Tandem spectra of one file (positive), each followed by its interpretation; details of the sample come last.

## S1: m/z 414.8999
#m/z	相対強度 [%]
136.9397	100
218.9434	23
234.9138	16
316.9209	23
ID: Likely inorganic or metal-containing ion. RT 1102 s. CE 20.

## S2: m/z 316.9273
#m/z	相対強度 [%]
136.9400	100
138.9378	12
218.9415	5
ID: Likely inorganic or metal-containing ion. RT 1103 s. CE 20.

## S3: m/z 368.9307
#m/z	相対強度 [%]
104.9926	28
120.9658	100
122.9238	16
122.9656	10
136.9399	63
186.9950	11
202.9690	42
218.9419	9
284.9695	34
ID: Likely inorganic or metal-containing ion. RT 1102 s. CE 20.

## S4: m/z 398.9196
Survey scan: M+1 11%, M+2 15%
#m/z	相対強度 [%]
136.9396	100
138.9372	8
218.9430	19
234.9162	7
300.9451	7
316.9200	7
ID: Likely inorganic or metal-containing ion. RT 1105 s. CE 20.

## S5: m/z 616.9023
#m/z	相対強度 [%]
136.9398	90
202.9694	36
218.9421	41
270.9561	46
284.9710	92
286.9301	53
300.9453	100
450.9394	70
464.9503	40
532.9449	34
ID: Likely inorganic or metal-containing ion. RT 1099 s. CE 20.

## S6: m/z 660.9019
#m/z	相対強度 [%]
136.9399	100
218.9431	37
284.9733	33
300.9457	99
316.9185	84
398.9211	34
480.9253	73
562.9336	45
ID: Likely inorganic or metal-containing ion. RT 1098 s. CE 20.

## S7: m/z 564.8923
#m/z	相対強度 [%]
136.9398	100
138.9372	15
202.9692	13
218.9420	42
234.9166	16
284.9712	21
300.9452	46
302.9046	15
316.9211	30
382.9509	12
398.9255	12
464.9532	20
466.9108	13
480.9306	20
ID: Likely inorganic or metal-containing ion. RT 1104 s. CE 20.

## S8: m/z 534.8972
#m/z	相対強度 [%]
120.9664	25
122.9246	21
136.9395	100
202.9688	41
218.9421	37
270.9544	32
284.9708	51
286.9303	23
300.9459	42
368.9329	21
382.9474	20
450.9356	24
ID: Likely inorganic or metal-containing ion. RT 1101 s. CE 20.

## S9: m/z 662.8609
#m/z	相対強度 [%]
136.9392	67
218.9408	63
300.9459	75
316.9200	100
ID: Likely inorganic or metal-containing ion. RT 1104 s. CE 20.

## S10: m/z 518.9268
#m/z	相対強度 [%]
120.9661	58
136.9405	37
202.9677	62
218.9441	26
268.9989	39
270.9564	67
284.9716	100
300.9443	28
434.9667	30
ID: Likely inorganic or metal-containing ion. RT 1100 s. CE 20.

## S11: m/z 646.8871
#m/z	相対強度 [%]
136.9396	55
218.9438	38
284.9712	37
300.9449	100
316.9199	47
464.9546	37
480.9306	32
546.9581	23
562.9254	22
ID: Likely inorganic or metal-containing ion. RT 1101 s. CE 20.

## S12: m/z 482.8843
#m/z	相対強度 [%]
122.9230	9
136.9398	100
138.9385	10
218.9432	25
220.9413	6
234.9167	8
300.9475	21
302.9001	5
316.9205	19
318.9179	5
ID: Likely inorganic or metal-containing ion. RT 1103 s. CE 20.

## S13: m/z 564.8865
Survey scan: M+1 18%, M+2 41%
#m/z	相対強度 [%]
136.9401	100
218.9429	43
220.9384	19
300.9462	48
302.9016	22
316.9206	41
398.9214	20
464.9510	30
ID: Likely inorganic or metal-containing ion. RT 1107 s. CE 20.

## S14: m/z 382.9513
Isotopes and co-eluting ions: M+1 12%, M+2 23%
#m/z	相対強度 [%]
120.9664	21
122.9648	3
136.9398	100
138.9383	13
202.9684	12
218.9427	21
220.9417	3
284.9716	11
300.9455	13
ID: Likely inorganic or metal-containing ion. RT 1098 s. CE 20.

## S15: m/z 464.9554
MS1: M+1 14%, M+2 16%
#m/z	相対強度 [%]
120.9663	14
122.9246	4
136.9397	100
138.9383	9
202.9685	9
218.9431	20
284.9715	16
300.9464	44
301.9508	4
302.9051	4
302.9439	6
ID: Likely inorganic or metal-containing ion. RT 1098 s. CE 20.

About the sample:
Organism or sample type: Homo sapiens
Instrument: Bruker Impact II QqTOF
Sample: material: serum; clinical group: compensated NAFLD-related cirrhosis; method: HILIC; SeQuant ZIC-pHILIC Column; Bruker Impact II QqTOF; chromatography: HILIC; SeQuant ZIC-pHILIC Column
Title: Cirrhosis-related metabolomics study
Repository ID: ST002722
